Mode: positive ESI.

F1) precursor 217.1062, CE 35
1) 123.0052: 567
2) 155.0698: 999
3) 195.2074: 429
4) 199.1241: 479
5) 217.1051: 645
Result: Ion formula probably C10H17O5+. A better scan would help confirm this. Eluted at 15.0 min.

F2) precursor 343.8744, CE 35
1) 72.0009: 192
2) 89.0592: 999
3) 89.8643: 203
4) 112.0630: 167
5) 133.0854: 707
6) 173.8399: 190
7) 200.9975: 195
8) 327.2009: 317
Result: Unknown. The spectrum may be mixed. Eluted at 14.9 min.

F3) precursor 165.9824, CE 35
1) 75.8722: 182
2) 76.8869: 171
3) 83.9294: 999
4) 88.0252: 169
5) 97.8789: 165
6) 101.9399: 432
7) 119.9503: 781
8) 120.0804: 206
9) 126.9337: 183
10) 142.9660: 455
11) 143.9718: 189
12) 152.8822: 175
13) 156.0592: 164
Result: Likely inorganic or metal-containing ion. (p = 0.80). Eluted at 14.9 min.

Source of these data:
Source: Homo sapiens
Acquired on: Obitrap ID-X Tribrid
Time: 834 days post-mortem
Method: HILIC, positive ESI, metabolomics
Material: tibial bone
Decomposition stage: Skeletonised
Clinical group: deceased body donor
Dataset: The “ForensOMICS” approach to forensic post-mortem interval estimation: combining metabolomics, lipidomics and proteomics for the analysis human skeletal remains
